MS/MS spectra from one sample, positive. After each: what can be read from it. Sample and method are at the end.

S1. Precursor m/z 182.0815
77.038 : 6.7 C6H5+ phenyl
82.067 : 8.5
87.990 : 7.0
91.054 : 100.0 C7H7+ benzyl/tropylium
92.054 : 8.5
94.043 : 8.9
94.067 : 7.0
95.050 : 52.5 C6H7O+ (*c1ccc(O)cc1)
96.049 : 7.0
98.977 : 5.9
100.991 : 6.1
107.049 : 38.8 C7H7O+ hydroxybenzyl
108.051 : 8.5
109.066 : 14.2
110.062 : 7.2
113.969 : 5.5
116.990 : 10.2
117.058 : 5.7
118.064 : 12.4 C8H8N+ (loss of CH2O2 + H2O)
119.049 : 58.2 C8H7O+ (loss of CH5NO2)
121.066 : 5.9 C8H9O+ (loss of CH3NO2)
123.045 : 17.2
123.079 : 5.5
124.048 : 15.9
134.015 : 5.7
136.076 : 30.9 C8H10NO+ tyrosine immonium
137.085 : 5.7
139.001 : 5.7
143.009 : 6.7
147.044 : 9.8 C9H7O2+ (loss of H2O + NH3)
152.020 : 6.1
153.137 : 7.0
158.007 : 7.8
164.034 : 5.7
166.039 : 7.2
178.042 : 6.5
Assignment: Likely Tyrosine, NC(Cc1ccc(O)cc1)C(=O)O (C9H11NO3, [M+H]+). Class: Carboxylic acids and derivatives. This scan alone may not settle the call. Estimated probability 0.85. tR 0.4 min.
Structure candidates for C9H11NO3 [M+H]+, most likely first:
- Tyrosine, NC(Cc1ccc(O)cc1)C(=O)O: 85%
- none of these: 15%

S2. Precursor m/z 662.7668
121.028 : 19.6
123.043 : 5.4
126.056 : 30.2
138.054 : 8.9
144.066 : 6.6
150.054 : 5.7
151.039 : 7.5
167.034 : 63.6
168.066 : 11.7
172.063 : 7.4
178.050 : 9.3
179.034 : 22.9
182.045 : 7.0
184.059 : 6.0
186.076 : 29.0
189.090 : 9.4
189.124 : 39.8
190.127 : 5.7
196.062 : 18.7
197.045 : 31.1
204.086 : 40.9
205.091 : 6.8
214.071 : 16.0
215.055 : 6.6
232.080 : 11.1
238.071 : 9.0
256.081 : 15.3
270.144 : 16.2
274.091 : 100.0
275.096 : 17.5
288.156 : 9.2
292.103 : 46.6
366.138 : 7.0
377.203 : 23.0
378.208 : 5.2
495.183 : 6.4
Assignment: By mass alone: 168.066 C8H10NO3+, 144.066 C6H10NO3+, 126.056 C6H8NO2+. tR 0.7 min.

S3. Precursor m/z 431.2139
116.072 : 19.4
121.030 : 13.2
126.055 : 15.1 C6H8NO2+
127.032 : 14.9
129.104 : 15.6
130.051 : 22.3
132.047 : 12.5
144.983 : 14.9
148.062 : 28.5 C8H8N2O+•
150.056 : 15.6
156.066 : 16.6 C7H10NO3+
157.098 : 43.2 C7H13N2O2+
158.100 : 17.5
167.081 : 18.7 C8H11N2O2+
169.133 : 32.9 C9H17N2O+
172.064 : 13.2
179.035 : 16.8
185.092 : 45.1 C8H13N2O3+
186.078 : 13.4 C11H10N2O+•
197.049 : 19.9
197.128 : 20.1 C10H17N2O2+
199.074 : 16.8 C11H9N3O+•
200.030 : 12.5 C6H6N3O5+
203.078 : 15.3 C6H11N4O4+
203.101 : 15.8
214.109 : 13.2
217.082 : 29.0 C8H13N2O5+
219.125 : 13.4 C13H17NO2+•
232.114 : 15.8
235.092 : 89.5 C8H15N2O6+ (loss of C10H16N2O2)
274.088 : 19.9
284.044 : 13.4
292.104 : 19.2
332.144 : 100.0 C13H22N3O7+ (loss of C5H9NO)
333.149 : 20.9
431.218 : 13.9 precursor
Assignment: Ion formula probably C18H31N4O8+. This scan alone may not settle the call. Estimated probability 0.74. tR 0.8 min.

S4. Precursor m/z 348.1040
84.041 : 5.1
84.082 : 5.4 C5H10N+
85.030 : 7.7
94.069 : 5.3
95.015 : 5.3
98.047 : 5.2
101.023 : 6.0 C4H5O3+
108.069 : 4.9
111.040 : 5.5
113.021 : 15.8 C3H3N3O2+•
126.079 : 20.0
128.045 : 100.0 C4H6N3O2+
129.046 : 7.6
129.102 : 13.3 C6H13N2O+
130.051 : 5.5
131.014 : 6.4
131.031 : 6.4
141.017 : 27.2 C6H5O4+
154.062 : 5.6 C6H8N3O2+ (loss of C6H10O7)
155.971 : 6.2
168.996 : 6.1
172.072 : 83.3 C6H10N3O3+ (loss of C6H8O6)
175.082 : 7.3
194.014 : 6.4
197.987 : 7.7
205.017 : 9.8
223.021 : 5.1
225.015 : 8.5
228.003 : 5.0
232.082 : 6.2 C9H14NO6+ (loss of C3H4N2O3)
233.080 : 7.0
238.011 : 5.1
244.036 : 6.8 C11H6N3O4+ (loss of CH12O5)
245.025 : 15.1
271.080 : 5.3
287.036 : 6.8
Assignment: Likely Cc1ncc([N+](=O)[O-])n1CCOC1OC(C(=O)O)C(O)C(O)C1O or a close isomer (C12H17N3O9, [M+H]+). Class: Organooxygen compounds. Estimated probability 0.72. tR 0.4 min.
Structure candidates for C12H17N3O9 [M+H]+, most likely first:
- Cc1ncc([N+](=O)[O-])n1CCOC1OC(C(=O)O)C(O)C(O)C1O: 72%
- none of these: 28%

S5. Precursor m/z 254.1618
97.076 : 1.6
98.060 : 13.3 C5H8NO+ (loss of C6H12N4O)
99.063 : 1.4
112.086 : 1.2
122.096 : 3.9
125.072 : 23.4 C6H9N2O+ (loss of C5H11N3O)
126.073 : 2.1
137.047 : 2.8
154.075 : 4.1
166.133 : 1.4
167.118 : 31.1 C9H15N2O+ (loss of C2H5N3O)
168.120 : 3.0
193.099 : 1.3
194.128 : 5.3 C10H16N3O+ (loss of CH4N2O)
195.113 : 100.0 C10H15N2O2+ (loss of CH5N3)
196.116 : 12.9
197.120 : 1.0
237.135 : 1.3
254.162 : 5.5 precursor
Assignment: Tentatively Verpacamide A, NC(N)=NCCCC1NC(=O)C2CCCN2C1=O or a related isomer (C11H19N5O2, [M+H]+). Class: Carboxylic acids and derivatives. Estimated probability 0.68. tR 0.6 min.
Structure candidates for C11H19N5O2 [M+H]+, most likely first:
- Verpacamide A, NC(N)=NCCCC1NC(=O)C2CCCN2C1=O: 68%
- none of these: 32%

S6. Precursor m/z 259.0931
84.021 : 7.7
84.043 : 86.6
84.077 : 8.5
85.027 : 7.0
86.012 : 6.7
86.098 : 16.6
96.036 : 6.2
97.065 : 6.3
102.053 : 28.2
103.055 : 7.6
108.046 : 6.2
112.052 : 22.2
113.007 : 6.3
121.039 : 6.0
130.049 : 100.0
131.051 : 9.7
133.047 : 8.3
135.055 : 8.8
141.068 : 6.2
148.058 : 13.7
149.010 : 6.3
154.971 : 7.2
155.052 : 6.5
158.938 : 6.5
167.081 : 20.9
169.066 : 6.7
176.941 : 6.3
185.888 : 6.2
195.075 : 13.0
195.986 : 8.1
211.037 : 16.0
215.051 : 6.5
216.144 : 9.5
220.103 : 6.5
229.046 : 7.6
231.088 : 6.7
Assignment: Composition C10H15N2O6+; not identified further. This scan alone may not settle the call. tR 0.4 min.

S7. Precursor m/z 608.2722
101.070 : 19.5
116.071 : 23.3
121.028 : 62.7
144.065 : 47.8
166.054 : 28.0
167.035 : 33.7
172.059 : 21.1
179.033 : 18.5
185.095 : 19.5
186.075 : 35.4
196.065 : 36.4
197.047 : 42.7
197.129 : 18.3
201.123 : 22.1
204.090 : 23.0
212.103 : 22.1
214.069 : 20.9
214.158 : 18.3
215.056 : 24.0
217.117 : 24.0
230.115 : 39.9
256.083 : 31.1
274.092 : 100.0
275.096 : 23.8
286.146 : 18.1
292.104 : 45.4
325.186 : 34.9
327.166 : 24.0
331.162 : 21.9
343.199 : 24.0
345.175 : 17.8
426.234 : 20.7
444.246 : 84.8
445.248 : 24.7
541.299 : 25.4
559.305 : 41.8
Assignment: By mass alone: 144.065 C6H10NO3+, 116.071 C5H10NO2+. tR 0.9 min.

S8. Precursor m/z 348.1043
85.029 : 6.5 C4H5O2+
95.013 : 1.4
97.029 : 1.6
98.049 : 1.9
99.008 : 3.8
101.024 : 5.8 C4H5O3+
102.056 : 1.2
103.039 : 2.9
111.043 : 3.8
113.023 : 12.0 C5H5O3+
115.039 : 2.1
119.036 : 1.1
126.079 : 18.2
127.082 : 1.3
128.046 : 100.0 C4H6N3O2+
129.048 : 5.0
130.050 : 1.7
131.035 : 6.0 C5H7O4+
137.071 : 5.9 C7H9N2O+
141.019 : 10.6 C6H5O4+
154.060 : 2.3
159.028 : 1.7
172.072 : 54.1 C6H10N3O3+ (loss of C6H8O6)
173.074 : 3.7
174.072 : 1.2
187.145 : 1.2
348.103 : 4.5 precursor
Assignment: Likely Cc1ncc([N+](=O)[O-])n1CCOC1OC(C(=O)O)C(O)C(O)C1O or a close isomer (C12H17N3O9, [M+H]+). Class: Organooxygen compounds. Estimated probability 0.77. tR 0.7 min.
Structure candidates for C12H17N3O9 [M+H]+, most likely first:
- Cc1ncc([N+](=O)[O-])n1CCOC1OC(C(=O)O)C(O)C(O)C1O: 77%
- none of these: 23%

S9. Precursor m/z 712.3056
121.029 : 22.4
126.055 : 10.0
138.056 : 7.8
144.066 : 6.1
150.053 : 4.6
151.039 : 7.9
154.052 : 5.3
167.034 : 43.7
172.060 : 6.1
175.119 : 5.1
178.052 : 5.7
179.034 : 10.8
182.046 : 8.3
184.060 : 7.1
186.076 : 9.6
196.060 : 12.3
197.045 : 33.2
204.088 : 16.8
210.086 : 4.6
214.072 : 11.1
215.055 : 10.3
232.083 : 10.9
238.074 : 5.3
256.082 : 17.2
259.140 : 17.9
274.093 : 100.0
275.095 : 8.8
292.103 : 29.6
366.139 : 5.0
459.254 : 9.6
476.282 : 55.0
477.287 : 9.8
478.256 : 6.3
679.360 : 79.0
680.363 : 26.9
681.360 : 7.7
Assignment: By mass alone: 144.066 C6H10NO3+, 126.055 C6H8NO2+. tR 0.9 min.

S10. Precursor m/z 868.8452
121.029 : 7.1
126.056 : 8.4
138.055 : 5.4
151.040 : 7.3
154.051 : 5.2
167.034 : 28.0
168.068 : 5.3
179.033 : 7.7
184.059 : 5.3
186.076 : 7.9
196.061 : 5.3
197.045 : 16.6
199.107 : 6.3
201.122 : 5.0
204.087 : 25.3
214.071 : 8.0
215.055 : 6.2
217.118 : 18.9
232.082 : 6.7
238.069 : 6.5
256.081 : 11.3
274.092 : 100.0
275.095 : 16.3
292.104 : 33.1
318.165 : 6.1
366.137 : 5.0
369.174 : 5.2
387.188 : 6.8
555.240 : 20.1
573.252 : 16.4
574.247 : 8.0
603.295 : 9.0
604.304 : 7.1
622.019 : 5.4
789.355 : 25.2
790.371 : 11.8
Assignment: By mass alone: 138.055 C7H8NO2+, 126.056 C6H8NO2+. tR 0.9 min.

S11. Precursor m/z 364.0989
84.042 : 10.2
95.014 : 10.9 C5H3O2+
103.040 : 12.9
107.088 : 10.5
110.073 : 10.7
113.025 : 8.3
119.837 : 9.0
123.055 : 100.0 C6H7N2O+
126.029 : 16.1 C4H4N3O2+
128.071 : 8.3 C6H10NO2+
136.061 : 17.8 C4H10NO4+
136.080 : 8.3
142.966 : 8.3
144.040 : 44.8 C4H6N3O3+
144.064 : 15.3
146.064 : 8.3
149.022 : 10.0
152.052 : 9.0
154.055 : 9.2
155.969 : 9.2
166.962 : 8.5
167.016 : 9.7
168.019 : 8.0
170.064 : 8.3
172.969 : 8.8
188.068 : 75.2
189.068 : 11.4
210.040 : 8.5 C9H8NO5+ (loss of C3H10N2O5)
222.022 : 12.9
227.064 : 9.5
228.071 : 9.2 C6H14NO8+ (loss of C6H4N2O2)
235.121 : 15.6
262.100 : 12.2
285.032 : 10.0
288.083 : 8.5 C10H14N3O7+ (loss of C2H4O3)
294.142 : 9.5
Assignment: Likely formula C12H17N3O10 ([M+H]+, ion C12H18N3O10+). Class: Organooxygen compounds. This scan alone may not settle the call. Estimated probability 0.89. tR 0.5 min.
Structure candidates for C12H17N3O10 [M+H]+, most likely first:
- O=C(O)C1OC(OCCn2c([N+](=O)[O-])cnc2CO)C(O)C(O)C1O: 39%
- O=C(O)C1OC(OCc2ncc([N+](=O)[O-])n2CCO)C(O)C(O)C1O (in silico): 6%
- none of these: 55%

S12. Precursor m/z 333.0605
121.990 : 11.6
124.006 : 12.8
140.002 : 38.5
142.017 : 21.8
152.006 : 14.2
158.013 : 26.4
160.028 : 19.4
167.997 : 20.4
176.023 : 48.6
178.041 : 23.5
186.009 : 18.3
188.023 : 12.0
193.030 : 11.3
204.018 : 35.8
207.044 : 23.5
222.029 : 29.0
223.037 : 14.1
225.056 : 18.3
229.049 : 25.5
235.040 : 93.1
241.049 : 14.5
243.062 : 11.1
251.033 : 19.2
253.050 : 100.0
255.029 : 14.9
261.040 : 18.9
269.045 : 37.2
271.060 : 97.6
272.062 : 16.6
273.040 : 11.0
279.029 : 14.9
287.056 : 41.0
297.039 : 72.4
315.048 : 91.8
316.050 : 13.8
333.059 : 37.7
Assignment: Precursor loses 2 H2O to 297.039, CH2O2 to 287.056, CH2O2 + H2O to 269.045, C5H7NO3 to 204.018. tR 0.5 min.

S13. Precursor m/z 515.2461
71.078 : 7.5
80.050 : 8.4 C5H6N+
86.090 : 7.8
98.059 : 7.6 C5H8NO+
116.070 : 7.3 C5H10NO2+
121.026 : 15.9
126.054 : 13.5 C6H8NO2+
127.086 : 11.4 C6H11N2O+
129.103 : 7.6 C6H13N2O+
134.036 : 8.6
144.066 : 17.1 C6H10NO3+
148.039 : 7.8 C8H6NO2+
148.059 : 11.2
150.057 : 7.8
155.082 : 34.7 C7H11N2O2+
157.103 : 7.8
167.119 : 7.8 C9H15N2O+
169.096 : 21.6 C6H11N5O+•
171.079 : 8.2
173.092 : 16.9 C7H13N2O3+
173.127 : 10.0
179.120 : 12.2
186.079 : 12.0 C11H10N2O+•
186.123 : 26.7 C8H16N3O2+
196.097 : 8.0 C10H14NO3+
201.123 : 13.1 C9H17N2O3+
204.087 : 11.2
205.084 : 14.5 C8H9N6O+
214.119 : 9.4 C9H16N3O3+
215.064 : 9.4
229.119 : 12.0
274.089 : 7.8 C6H16N3O9+
284.122 : 21.6
302.135 : 100.0 C12H20N3O6+
303.141 : 14.5
312.164 : 8.6 C12H26NO8+
Assignment: Likely formula C21H34N6O9 ([M+H]+, ion C21H35N6O9+). Class: Carboxylic acids and derivatives. This scan alone may not settle the call. Estimated probability 0.88. tR 1.0 min.
Structure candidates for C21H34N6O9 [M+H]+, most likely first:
- CC(C)C(NC(=O)C(N)CC(N)=O)C(=O)N1CCCC1C(=O)NCC(=O)NC(CCC(=O)O)C(=O)O (in silico): 17%
- none of these: 83%

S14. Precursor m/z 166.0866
49.928 : 1.9
73.073 : 1.9
77.028 : 2.1
77.038 : 4.0
79.057 : 4.4
82.943 : 2.1
84.959 : 1.9
91.054 : 7.2 C7H7+ benzyl/tropylium
92.041 : 2.1
92.055 : 2.3
93.067 : 4.2
94.070 : 2.2
94.966 : 2.2
95.049 : 2.4
102.045 : 2.1
102.080 : 2.1
103.054 : 100.0 C8H7+ (loss of CH5NO2)
103.090 : 1.9
104.012 : 2.0
104.057 : 10.7
105.067 : 2.7
107.048 : 3.5
110.063 : 2.1
117.057 : 1.9
118.043 : 2.1
118.064 : 2.8
119.054 : 2.2
119.074 : 5.4
120.081 : 95.3 C8H10N+ phenylalanine immonium
121.082 : 11.9
124.086 : 1.8
126.124 : 2.0
128.043 : 2.1
149.046 : 3.2
Assignment: Likely Phenylalanine, NC(Cc1ccccc1)C(=O)O (C9H11NO2, [M+H]+). Class: Carboxylic acids and derivatives. This scan alone may not settle the call. Estimated probability 0.88. tR 0.6 min.
Structure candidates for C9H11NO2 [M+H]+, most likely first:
- Phenylalanine, NC(Cc1ccccc1)C(=O)O: 88%
- none of these: 12%

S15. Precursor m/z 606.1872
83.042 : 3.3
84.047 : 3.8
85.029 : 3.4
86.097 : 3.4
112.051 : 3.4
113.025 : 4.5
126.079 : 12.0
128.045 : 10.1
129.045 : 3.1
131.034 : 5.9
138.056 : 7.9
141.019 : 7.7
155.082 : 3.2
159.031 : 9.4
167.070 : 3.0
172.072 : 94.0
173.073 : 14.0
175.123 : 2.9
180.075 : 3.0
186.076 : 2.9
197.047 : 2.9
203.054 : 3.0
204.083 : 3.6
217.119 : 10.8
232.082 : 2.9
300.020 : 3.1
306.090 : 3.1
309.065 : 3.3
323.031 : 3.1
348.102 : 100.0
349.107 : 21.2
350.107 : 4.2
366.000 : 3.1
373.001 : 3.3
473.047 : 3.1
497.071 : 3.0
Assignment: By mass alone: 141.019 C6H5O4+, 138.056 C7H8NO2+. tR 0.6 min.

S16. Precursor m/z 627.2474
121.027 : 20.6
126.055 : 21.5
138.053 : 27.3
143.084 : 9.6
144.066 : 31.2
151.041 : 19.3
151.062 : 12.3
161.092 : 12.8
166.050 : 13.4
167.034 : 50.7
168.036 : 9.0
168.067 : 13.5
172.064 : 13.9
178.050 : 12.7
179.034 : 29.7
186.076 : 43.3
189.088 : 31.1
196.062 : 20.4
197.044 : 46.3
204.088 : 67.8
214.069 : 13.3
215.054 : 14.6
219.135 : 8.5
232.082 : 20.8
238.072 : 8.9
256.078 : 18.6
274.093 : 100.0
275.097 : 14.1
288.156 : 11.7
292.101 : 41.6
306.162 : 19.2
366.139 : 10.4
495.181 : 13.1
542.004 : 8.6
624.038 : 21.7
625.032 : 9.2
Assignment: By mass alone: 161.092 C6H13N2O3+, 144.066 C6H10NO3+. tR 0.7 min.

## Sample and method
Organism: Mus musculus
Instrument: impact
Genotype: ApoE knockout
Material: feces
Title: ApoE-Knockout Mice Hypoxia Antibiotics
Repository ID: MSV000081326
